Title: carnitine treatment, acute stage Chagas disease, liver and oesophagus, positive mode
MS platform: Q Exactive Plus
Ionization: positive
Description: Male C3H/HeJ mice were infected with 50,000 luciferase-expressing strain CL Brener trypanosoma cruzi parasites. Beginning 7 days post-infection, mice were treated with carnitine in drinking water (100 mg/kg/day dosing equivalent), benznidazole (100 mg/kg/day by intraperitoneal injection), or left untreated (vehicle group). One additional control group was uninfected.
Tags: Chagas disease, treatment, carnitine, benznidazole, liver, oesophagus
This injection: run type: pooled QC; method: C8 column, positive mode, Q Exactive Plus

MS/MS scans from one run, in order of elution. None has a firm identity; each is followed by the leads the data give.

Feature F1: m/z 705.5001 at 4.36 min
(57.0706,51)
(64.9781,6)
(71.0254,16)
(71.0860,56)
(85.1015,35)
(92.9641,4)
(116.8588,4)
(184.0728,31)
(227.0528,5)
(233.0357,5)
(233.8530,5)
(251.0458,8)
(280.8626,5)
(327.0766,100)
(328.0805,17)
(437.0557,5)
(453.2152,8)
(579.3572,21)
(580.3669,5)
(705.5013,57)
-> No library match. No formula scored well. Small ions: 85.1015 C6H13+, 71.0860 C5H11+, 57.0706 C4H9+.

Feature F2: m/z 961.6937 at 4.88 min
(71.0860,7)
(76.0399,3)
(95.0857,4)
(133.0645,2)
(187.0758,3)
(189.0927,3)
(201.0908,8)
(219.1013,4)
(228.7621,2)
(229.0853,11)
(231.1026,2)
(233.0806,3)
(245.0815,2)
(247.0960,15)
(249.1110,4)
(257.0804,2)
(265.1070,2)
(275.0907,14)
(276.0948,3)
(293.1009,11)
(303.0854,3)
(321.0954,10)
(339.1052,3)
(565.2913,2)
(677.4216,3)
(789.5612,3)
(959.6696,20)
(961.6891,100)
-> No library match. No formula scored well. Small ions: 95.0857 C7H11+, 76.0399 C2H6NO2+, 71.0860 C5H11+.

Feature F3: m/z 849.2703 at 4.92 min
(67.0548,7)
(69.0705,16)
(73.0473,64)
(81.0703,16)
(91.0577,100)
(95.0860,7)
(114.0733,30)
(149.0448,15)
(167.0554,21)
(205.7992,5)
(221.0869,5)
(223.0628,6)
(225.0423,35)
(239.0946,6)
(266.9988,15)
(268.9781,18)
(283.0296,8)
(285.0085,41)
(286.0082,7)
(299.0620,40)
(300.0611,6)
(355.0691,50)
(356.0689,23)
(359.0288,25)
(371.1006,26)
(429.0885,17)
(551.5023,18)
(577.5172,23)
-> Likely siloxane background ion. Confidence 0.95.

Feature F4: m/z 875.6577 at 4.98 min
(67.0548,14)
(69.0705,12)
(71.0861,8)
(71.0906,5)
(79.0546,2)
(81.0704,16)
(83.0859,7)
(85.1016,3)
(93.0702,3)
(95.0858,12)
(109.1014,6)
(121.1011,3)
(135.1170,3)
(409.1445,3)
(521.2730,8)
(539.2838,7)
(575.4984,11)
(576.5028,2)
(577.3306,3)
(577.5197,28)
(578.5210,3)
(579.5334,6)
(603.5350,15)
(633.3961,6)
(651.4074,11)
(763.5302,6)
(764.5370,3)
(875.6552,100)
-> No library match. No formula scored well. Small ions: 135.1170 C10H15+, 121.1011 C9H13+, 109.1014 C8H13+, 95.0858 C7H11+, 93.0702 C7H9+, 85.1016 C6H13+, 83.0859 C6H11+, 81.0704 C6H9+, 79.0546 C6H7+, 71.0861 C5H11+, 69.0705 C5H9+, 67.0548 C5H7+.

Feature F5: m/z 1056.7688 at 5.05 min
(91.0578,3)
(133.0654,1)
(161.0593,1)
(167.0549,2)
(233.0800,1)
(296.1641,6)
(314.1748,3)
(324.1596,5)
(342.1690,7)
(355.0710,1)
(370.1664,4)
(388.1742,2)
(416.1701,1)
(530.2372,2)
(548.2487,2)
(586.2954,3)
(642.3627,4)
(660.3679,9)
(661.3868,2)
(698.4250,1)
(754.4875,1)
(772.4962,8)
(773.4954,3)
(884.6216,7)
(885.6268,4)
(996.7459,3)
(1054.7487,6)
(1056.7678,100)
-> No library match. No formula scored well. Mass differences fit C2H4O2 to 996.7459.

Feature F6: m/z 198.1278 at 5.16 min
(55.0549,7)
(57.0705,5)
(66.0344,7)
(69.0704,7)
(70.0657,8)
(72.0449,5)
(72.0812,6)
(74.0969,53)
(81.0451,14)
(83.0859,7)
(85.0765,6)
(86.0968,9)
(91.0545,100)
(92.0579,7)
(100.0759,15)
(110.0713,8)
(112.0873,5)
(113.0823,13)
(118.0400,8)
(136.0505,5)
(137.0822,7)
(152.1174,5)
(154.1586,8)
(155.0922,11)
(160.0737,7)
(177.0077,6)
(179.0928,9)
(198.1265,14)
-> Composition C14H16N+; not identified further.

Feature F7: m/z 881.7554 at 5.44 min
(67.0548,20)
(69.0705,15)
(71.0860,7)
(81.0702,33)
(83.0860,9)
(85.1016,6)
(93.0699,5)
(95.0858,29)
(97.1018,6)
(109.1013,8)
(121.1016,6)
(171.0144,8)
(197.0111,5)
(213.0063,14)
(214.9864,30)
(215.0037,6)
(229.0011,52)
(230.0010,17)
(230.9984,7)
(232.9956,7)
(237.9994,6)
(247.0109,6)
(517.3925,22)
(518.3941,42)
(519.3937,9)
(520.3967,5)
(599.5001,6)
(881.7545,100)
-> Best ion formula, uncertain: C55H102NaO6+. Likely class: Glycerolipids. Confidence 0.81.
Peak formulas, by exact mass: 881.7545 = C55H102NaO6+ (precursor) | 599.5001 = C37H68NaO4+ | 121.1016 = C9H13+ | 109.1013 = C8H13+ | 97.1018 = C7H13+ | 95.0858 = C7H11+ | 93.0699 = C7H9+ | 85.1016 = C6H13+ | 83.0860 = C6H11+ | 81.0702 = C6H9+ | 71.0860 = C5H11+ | 69.0705 = C5H9+ | 67.0548 = C5H7+

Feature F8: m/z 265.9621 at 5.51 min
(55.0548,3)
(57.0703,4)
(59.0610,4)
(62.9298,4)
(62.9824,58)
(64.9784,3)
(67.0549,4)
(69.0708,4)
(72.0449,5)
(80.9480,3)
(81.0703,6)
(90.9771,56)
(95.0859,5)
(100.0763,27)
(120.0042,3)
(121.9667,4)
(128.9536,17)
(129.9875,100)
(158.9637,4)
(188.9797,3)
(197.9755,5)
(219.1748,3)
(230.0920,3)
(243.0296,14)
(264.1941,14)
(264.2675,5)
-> Likely inorganic or metal-containing ion. Confidence 0.80.

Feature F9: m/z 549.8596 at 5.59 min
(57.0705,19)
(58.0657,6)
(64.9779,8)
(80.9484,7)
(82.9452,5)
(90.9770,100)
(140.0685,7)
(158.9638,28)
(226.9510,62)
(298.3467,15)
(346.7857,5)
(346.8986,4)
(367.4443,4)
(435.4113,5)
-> Likely inorganic or metal-containing ion. Confidence 0.80.

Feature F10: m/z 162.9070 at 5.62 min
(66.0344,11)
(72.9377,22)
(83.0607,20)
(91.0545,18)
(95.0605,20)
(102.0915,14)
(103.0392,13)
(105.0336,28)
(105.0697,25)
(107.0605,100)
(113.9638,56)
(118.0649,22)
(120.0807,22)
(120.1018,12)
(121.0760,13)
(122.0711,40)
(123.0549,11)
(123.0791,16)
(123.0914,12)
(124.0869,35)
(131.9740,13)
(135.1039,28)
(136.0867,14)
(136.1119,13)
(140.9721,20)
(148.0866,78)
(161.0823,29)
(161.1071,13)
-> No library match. No formula scored well.

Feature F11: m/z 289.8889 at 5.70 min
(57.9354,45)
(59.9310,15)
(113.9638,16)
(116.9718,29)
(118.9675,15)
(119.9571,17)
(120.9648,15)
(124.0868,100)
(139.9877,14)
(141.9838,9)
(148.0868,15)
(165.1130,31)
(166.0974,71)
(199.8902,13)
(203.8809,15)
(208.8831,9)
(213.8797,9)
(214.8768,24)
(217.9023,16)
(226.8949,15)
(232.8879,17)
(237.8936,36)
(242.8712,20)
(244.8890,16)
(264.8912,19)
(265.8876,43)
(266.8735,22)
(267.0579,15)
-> Likely inorganic or metal-containing ion. Confidence 0.65.

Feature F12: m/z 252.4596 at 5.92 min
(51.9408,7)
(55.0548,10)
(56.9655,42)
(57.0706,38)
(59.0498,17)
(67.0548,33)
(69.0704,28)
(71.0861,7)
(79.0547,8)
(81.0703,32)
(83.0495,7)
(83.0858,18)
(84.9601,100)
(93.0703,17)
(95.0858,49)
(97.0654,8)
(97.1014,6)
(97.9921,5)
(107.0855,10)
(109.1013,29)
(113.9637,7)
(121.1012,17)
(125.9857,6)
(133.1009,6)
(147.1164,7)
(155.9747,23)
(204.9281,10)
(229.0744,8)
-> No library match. No formula scored well.

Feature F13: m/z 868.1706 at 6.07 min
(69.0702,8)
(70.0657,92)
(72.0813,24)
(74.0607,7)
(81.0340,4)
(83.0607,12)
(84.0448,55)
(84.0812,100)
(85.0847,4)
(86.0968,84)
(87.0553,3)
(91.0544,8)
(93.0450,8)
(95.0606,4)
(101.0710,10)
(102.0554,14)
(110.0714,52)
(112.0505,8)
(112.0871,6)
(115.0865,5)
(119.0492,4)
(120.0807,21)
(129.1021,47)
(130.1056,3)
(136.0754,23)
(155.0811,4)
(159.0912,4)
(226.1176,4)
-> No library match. No formula scored well. Small ions: 129.1021 C6H13N2O+, 120.0807 C8H10N+, 112.0871 C5H10N3+, 112.0505 C4H6N3O+, 110.0714 C5H8N3+, 102.0554 C4H8NO2+, 101.0710 C4H9N2O+, 93.0450 C5H5N2+, 91.0544 C7H7+, 86.0968 C5H12N+, 84.0812 C5H10N+, 84.0448 C4H6NO+, 83.0607 C4H7N2+, 74.0607 C3H8NO+, 72.0813 C4H10N+, 70.0657 C4H8N+, 69.0702 C5H9+. Often a marker: 120.0807 (phenylalanine immonium), 110.0714 (histidine immonium), 86.0968 (leucine or isoleucine immonium); isomers are possible.

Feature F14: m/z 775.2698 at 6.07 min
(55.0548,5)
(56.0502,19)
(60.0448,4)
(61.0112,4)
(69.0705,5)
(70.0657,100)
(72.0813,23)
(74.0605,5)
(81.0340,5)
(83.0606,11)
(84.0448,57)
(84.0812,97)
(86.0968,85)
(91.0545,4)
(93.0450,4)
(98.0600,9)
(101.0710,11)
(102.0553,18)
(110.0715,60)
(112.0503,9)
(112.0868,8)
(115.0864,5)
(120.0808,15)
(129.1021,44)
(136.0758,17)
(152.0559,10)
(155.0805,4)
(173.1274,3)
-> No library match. No formula scored well. Small ions: 136.0758 C8H10NO+, 129.1021 C6H13N2O+, 120.0808 C8H10N+, 112.0868 C5H10N3+, 112.0503 C4H6N3O+, 102.0553 C4H8NO2+, 101.0710 C4H9N2O+, 98.0600 C5H8NO+, 86.0968 C5H12N+, 84.0812 C5H10N+, 84.0448 C4H6NO+, 83.0606 C4H7N2+, 72.0813 C4H10N+, 70.0657 C4H8N+, 69.0705 C5H9+, 56.0502 C3H6N+. Often a marker: 136.0758 (tyrosine immonium), 120.0808 (phenylalanine immonium), 86.0968 (leucine or isoleucine immonium); isomers are possible.

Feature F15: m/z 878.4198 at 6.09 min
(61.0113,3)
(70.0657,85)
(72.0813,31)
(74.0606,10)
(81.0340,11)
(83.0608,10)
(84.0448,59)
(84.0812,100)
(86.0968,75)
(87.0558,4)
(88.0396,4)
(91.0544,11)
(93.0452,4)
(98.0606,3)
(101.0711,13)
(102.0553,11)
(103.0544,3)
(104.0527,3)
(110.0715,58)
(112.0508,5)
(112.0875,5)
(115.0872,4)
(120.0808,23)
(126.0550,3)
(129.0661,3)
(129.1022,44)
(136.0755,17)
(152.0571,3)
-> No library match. No formula scored well. Small ions: 129.1022 C6H13N2O+, 120.0808 C8H10N+, 102.0553 C4H8NO2+, 101.0711 C4H9N2O+, 91.0544 C7H7+, 86.0968 C5H12N+, 84.0812 C5H10N+, 84.0448 C4H6NO+, 83.0608 C4H7N2+, 81.0340 C5H5O+, 74.0606 C3H8NO+, 72.0813 C4H10N+, 70.0657 C4H8N+. Often a marker: 120.0808 (phenylalanine immonium), 86.0968 (leucine or isoleucine immonium), 84.0812 (lysine or pipecolate immonium); isomers are possible.
